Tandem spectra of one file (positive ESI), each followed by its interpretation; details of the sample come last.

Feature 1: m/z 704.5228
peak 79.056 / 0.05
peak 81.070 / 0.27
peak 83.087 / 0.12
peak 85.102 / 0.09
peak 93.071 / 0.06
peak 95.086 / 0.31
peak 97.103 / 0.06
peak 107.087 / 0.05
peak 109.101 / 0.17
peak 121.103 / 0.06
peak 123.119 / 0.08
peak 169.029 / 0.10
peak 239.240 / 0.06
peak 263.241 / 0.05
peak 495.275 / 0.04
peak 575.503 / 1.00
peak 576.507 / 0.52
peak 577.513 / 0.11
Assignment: Tentatively CCCCCC=CCC=CCCCCCCCC(=O)OC(COC(=O)CCCCCCCCCCCCCCC)COP(=O)(O)OC or a related isomer (C38H71O8P, [M+NH4]+). Class: Glycerophospholipids. Elutes at 7.3 min.
Chance of each structure for C38H71O8P [M+NH4]+: 0.54 CCCCCC=CCC=CCCCCCCCC(=O)OC(COC(=O)CCCCCCCCCCCCCCC)COP(=O)(O)OC; 0.04 CCCCCC=CCC=CCCCCCCCC(=O)OCC(COP(=O)(O)OC)OC(=O)CCCCCCCCCCCCCCC (in silico); 0.03 CCCCCC=CCCCCCCCC(=O)OCC(COP(=O)(O)OC)OC(=O)CCCCCCCC=CCCCCCCCCC; 0.39 none of these
Peak assignments: 81.070 = C6H9+; 85.102 = C6H13+; 95.086 = C7H11+; 109.101 = C8H13+; 575.503 = C37H67O4+

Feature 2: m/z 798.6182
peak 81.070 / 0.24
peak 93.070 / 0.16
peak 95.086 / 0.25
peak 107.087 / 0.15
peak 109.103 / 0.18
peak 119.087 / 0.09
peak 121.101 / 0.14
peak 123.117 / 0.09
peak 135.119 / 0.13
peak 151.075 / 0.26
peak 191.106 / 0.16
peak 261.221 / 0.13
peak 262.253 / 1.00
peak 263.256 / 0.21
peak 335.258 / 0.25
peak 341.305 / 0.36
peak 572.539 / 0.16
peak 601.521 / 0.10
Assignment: Low-mass fragments fit 123.117 C9H15+, 121.101 C9H13+, 95.086 C7H11+, 93.070 C7H9+, 81.070 C6H9+. Elutes at 7.4 min.

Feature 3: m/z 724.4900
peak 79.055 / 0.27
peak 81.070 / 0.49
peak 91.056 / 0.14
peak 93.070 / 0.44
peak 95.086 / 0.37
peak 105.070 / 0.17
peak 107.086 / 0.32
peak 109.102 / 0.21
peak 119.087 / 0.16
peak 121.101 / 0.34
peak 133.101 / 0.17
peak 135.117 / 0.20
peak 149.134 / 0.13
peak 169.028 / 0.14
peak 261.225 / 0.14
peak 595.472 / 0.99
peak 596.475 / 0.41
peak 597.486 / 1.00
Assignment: Tentative composition C40H71NO8P+. Elutes at 7.4 min.
Peak assignments: 79.055 = C6H7+; 81.070 = C6H9+; 93.070 = C7H9+; 95.086 = C7H11+; 105.070 = C8H9+; 107.086 = C8H11+; 109.102 = C8H13+; 121.101 = C9H13+; 133.101 = C10H13+; 135.117 = C10H15+

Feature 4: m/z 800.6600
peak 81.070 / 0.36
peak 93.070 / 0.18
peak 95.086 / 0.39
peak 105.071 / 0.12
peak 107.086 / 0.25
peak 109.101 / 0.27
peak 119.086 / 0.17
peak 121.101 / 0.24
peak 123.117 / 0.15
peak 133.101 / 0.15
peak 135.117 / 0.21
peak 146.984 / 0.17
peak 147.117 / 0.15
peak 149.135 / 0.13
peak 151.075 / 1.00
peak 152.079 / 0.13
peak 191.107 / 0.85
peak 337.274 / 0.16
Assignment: Low-mass fragments fit 147.117 C11H15+, 135.117 C10H15+, 133.101 C10H13+, 123.117 C9H15+, 121.101 C9H13+, 119.086 C9H11+, 109.101 C8H13+, 107.086 C8H11+, 95.086 C7H11+, 93.070 C7H9+, 81.070 C6H9+. Elutes at 7.3 min.

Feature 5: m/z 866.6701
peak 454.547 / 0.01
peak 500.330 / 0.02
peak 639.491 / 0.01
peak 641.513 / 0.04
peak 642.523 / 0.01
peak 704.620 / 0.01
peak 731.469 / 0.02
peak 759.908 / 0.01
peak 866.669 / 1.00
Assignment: Tentative composition C48H93NNaO10+. This scan alone may not settle the call. Elutes at 7.3 min.

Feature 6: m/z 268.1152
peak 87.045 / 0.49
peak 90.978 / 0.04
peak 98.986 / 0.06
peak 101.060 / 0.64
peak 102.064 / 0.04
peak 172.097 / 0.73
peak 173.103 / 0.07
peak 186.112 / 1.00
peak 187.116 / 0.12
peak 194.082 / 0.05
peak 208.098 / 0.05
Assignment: Likely formula C11H19NO5 ([M+Na]+, ion C11H19NNaO5+). Class: Carboxylic acids and derivatives. This ion alone may not settle the call. Elutes at 7.3 min.
Peak assignments: 87.045 = C4H7O2+; 101.060 = C5H9O2+; 172.097 = C8H14NO3+ (loss of C3H5NaO2); 186.112 = C9H16NO3+ (loss of C2H3NaO2); 194.082 = C10H12NO3+ (loss of CH7NaO2); 208.098 = C11H14NO3+ (loss of H5NaO2)

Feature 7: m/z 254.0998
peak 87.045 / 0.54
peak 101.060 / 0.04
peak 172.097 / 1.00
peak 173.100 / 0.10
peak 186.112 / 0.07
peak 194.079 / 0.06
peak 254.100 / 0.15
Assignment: [M+Na]+ of C10H17NO5; best candidate, uncertain: 2-[acetyl(2-acetyloxyethyl)amino]ethyl acetate, CC(=O)OCCN(CCOC(C)=O)C(C)=O. Class: Carboxylic acids and derivatives. Elutes at 7.4 min.
Chance of each structure for C10H17NO5 [M+Na]+: 0.65 2-[acetyl(2-acetyloxyethyl)amino]ethyl acetate, CC(=O)OCCN(CCOC(C)=O)C(C)=O; 0.35 none of these
Peak assignments: 87.045 = C4H7O2+; 172.097 = C8H14NO3+ (loss of C2H3NaO2); 186.112 = C9H16NO3+ (loss of CHNaO2); 194.079 = C8H13NNaO3+ (loss of C2H4O2); 254.100 = C10H17NNaO5+ precursor

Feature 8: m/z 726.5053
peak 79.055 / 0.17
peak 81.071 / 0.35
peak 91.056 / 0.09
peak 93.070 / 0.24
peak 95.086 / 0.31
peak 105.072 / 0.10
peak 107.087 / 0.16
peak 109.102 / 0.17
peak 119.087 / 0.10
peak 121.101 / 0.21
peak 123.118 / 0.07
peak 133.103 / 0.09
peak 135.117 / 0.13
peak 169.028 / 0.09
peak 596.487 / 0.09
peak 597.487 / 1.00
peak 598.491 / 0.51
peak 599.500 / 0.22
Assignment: The ion is C40H73NO8P+. Elutes at 7.3 min.

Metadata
Species: Zea mays
Acquired on: Q-Exactive
Method: Q-Exactive LC-MS/MS
Health: healthy
Dataset: 3D-Maize I
